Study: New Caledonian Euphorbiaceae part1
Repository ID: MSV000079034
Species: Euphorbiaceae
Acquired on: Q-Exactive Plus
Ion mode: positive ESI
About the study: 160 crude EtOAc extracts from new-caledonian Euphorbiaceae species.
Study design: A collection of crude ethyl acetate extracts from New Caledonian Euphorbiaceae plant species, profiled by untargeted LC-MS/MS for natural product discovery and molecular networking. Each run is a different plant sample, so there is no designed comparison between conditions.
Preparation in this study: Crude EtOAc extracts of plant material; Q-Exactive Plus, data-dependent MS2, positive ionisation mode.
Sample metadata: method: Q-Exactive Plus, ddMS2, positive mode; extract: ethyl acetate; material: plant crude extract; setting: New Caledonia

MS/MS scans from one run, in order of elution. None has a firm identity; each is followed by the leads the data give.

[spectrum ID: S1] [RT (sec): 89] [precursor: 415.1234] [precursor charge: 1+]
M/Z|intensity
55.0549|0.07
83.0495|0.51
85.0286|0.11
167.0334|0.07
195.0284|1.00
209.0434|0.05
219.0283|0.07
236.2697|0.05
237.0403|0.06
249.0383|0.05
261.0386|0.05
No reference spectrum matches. No confident formula. Small ions: 85.0286 C4H5O2+, 83.0495 C5H7O+.

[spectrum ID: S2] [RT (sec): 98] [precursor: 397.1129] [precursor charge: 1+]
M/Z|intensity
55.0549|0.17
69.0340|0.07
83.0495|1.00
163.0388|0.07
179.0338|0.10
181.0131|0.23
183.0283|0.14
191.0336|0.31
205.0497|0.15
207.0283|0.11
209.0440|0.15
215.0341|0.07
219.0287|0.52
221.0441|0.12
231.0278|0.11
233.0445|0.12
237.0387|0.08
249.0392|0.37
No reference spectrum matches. No confident formula. Small ions: 83.0495 C5H7O+, 69.0340 C4H5O+.

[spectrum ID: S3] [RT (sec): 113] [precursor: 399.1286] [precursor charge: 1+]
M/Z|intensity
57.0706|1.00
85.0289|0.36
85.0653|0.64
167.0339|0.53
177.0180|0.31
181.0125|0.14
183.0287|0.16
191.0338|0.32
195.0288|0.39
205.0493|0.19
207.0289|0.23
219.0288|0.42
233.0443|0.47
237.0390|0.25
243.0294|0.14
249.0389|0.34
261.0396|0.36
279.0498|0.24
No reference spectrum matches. No confident formula. Small ions: 85.0653 C5H9O+, 85.0289 C4H5O2+.

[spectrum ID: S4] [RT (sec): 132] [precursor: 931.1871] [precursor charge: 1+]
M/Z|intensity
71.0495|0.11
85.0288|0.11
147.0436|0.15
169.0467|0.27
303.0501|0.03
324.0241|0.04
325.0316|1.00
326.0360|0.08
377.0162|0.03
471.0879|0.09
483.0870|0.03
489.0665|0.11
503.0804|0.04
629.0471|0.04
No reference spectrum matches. No confident formula. Small ions: 85.0288 C4H5O2+, 71.0495 C4H7O+.

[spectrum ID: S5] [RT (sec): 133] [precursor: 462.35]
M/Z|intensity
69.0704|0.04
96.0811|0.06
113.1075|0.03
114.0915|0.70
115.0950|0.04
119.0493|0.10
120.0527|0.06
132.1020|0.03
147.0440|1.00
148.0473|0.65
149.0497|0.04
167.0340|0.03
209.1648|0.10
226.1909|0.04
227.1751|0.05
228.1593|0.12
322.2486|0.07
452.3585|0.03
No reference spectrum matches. No confident formula. Small ions: 114.0915 C6H12NO+, 96.0811 C6H10N+.

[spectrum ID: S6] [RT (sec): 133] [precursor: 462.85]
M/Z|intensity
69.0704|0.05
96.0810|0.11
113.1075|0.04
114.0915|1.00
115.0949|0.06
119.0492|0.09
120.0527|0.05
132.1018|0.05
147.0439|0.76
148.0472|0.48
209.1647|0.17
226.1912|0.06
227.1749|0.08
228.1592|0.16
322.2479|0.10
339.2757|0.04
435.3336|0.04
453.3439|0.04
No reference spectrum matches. No confident formula. Small ions: 114.0915 C6H12NO+, 96.0810 C6H10N+, 69.0704 C5H9+.

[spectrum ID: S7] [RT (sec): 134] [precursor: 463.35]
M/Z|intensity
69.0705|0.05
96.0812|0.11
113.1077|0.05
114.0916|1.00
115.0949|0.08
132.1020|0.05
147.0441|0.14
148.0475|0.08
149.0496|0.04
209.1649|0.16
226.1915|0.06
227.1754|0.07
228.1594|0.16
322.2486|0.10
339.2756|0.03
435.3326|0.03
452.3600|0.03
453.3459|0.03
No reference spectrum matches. No confident formula. Small ions: 132.1020 C6H14NO2+, 114.0916 C6H12NO+, 96.0812 C6H10N+.

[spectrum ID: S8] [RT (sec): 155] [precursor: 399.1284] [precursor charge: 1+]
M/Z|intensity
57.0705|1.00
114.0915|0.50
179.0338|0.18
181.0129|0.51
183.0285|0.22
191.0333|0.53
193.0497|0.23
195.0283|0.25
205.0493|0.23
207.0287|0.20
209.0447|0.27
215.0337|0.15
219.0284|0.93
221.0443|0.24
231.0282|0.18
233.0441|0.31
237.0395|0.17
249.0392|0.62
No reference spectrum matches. No confident formula. Small ions: 114.0915 C6H12NO+.

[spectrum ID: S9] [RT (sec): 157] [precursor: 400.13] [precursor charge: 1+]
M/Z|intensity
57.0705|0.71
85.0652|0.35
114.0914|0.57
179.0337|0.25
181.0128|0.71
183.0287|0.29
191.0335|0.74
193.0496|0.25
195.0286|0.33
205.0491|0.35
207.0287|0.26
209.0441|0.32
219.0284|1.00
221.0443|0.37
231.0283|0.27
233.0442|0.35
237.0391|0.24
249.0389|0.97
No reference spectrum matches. No confident formula. Small ions: 114.0914 C6H12NO+, 85.0652 C5H9O+.

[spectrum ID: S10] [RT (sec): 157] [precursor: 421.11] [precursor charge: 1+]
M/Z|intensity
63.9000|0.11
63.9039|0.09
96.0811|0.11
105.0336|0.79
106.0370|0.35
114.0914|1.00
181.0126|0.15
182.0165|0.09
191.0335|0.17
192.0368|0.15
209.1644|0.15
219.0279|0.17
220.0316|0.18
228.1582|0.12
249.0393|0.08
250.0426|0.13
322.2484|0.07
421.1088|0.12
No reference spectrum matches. No confident formula. Small ions: 114.0914 C6H12NO+, 96.0811 C6H10N+.

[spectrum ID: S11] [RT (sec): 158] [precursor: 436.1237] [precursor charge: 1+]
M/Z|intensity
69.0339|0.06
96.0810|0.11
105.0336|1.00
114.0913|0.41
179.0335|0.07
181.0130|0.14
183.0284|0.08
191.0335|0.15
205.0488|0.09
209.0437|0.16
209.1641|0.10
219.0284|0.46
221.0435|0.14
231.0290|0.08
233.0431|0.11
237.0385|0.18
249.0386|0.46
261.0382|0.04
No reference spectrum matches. No confident formula. Small ions: 114.0913 C6H12NO+, 96.0810 C6H10N+, 69.0339 C4H5O+.

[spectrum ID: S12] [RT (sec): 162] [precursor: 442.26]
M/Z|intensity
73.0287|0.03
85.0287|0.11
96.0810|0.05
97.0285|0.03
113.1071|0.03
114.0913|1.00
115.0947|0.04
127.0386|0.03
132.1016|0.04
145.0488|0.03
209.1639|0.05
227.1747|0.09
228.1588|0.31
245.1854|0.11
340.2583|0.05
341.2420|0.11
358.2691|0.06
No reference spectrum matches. No confident formula. Small ions: 114.0913 C6H12NO+, 85.0287 C4H5O2+.

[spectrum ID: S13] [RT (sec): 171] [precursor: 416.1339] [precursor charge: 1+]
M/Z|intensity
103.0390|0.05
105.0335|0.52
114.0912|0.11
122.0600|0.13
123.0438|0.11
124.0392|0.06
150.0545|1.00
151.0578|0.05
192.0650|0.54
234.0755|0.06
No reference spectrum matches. No confident formula. Small ions: 124.0392 C6H6NO2+, 123.0438 C7H7O2+, 122.0600 C7H8NO+, 114.0912 C6H12NO+.

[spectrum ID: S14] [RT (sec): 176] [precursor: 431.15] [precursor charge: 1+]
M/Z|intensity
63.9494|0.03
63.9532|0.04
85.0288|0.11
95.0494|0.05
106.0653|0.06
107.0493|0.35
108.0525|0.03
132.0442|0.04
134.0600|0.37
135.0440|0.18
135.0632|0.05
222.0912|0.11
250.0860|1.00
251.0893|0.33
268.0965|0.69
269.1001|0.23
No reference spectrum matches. No confident formula. Small ions: 107.0493 C7H7O+, 106.0653 C7H8N+, 85.0288 C4H5O2+.

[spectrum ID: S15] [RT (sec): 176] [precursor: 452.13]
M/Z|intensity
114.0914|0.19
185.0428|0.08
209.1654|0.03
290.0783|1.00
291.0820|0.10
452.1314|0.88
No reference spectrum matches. No confident formula. Small ions: 114.0914 C6H12NO+.

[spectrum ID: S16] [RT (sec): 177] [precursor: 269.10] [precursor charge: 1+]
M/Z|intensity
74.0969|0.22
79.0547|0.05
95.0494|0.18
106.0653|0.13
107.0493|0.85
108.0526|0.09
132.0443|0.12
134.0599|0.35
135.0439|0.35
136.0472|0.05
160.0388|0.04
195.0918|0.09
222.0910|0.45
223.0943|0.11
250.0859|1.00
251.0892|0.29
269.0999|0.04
Ion C16H14NO3+, likely [M+H]+ of C16H13NO3; structure open. What was isolated is the M+1 isotope of that ion. Estimated probability 0.75.

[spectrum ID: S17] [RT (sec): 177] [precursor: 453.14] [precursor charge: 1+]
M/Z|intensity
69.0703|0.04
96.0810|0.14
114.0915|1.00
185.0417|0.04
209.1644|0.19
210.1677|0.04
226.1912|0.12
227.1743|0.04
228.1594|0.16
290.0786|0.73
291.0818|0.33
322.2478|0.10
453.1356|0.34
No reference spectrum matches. No confident formula. Small ions: 114.0915 C6H12NO+, 96.0810 C6H10N+.

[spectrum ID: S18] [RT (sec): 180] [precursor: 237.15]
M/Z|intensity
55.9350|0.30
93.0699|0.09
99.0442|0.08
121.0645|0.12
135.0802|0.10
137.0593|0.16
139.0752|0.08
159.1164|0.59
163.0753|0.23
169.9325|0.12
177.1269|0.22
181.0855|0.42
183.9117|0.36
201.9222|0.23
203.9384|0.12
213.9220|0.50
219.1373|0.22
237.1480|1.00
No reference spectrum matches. No confident formula. Small ions: 135.0802 C9H11O+, 121.0645 C8H9O+, 99.0442 C5H7O2+, 93.0699 C7H9+.

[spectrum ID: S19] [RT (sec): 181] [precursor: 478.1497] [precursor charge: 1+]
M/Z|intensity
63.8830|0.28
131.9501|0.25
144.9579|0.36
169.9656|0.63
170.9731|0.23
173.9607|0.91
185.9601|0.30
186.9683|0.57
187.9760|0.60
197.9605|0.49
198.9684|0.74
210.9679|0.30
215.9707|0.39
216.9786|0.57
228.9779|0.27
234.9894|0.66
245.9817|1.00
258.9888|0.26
Likely iron adduct ion: FeC16H37NO9Cl+. Estimated probability 0.77.

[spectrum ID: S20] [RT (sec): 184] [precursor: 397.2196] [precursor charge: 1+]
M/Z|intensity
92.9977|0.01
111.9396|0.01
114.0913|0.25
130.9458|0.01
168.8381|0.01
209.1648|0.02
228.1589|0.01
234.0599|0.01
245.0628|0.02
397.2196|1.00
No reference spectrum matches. No confident formula. Small ions: 114.0913 C6H12NO+.

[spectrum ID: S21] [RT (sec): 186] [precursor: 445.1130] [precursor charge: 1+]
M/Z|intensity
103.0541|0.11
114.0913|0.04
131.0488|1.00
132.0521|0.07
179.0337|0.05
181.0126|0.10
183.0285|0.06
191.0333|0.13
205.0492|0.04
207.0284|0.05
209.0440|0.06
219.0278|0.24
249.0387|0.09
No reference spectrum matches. No confident formula. Small ions: 131.0488 C9H7O+, 103.0541 C8H7+.

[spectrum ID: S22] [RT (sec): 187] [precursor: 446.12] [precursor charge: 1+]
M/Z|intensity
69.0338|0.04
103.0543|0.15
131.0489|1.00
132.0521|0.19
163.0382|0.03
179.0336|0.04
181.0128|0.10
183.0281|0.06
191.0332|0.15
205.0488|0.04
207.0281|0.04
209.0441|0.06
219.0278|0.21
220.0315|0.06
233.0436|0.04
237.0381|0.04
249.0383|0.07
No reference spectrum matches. No confident formula. Small ions: 131.0489 C9H7O+, 103.0543 C8H7+.

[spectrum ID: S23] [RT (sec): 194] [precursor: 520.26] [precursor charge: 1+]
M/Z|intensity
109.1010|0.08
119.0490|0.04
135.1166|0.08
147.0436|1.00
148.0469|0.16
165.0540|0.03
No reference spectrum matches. No confident formula. Small ions: 135.1166 C10H15+, 109.1010 C8H13+.

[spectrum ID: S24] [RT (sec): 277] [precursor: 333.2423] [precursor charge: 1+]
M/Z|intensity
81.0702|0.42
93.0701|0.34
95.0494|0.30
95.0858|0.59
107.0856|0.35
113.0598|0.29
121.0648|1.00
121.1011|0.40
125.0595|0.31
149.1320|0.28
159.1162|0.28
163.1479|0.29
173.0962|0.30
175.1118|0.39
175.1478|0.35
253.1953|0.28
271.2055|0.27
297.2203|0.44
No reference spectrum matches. No confident formula. Small ions: 163.1479 C12H19+, 125.0595 C7H9O2+, 121.0648 C8H9O+, 113.0598 C6H9O2+, 107.0856 C8H11+, 95.0858 C7H11+, 95.0494 C6H7O+, 93.0701 C7H9+, 81.0702 C6H9+.

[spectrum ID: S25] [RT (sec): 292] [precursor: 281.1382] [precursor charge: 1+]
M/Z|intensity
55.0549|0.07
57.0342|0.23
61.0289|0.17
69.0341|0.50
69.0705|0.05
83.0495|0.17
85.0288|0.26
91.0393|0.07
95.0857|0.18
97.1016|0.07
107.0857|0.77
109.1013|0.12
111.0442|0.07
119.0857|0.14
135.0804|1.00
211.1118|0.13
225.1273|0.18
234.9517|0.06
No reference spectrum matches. No confident formula. Small ions: 135.0804 C9H11O+, 119.0857 C9H11+, 111.0442 C6H7O2+, 109.1013 C8H13+, 107.0857 C8H11+, 97.1016 C7H13+, 95.0857 C7H11+, 91.0393 C3H7O3+, 85.0288 C4H5O2+, 83.0495 C5H7O+, 61.0289 C2H5O2+.
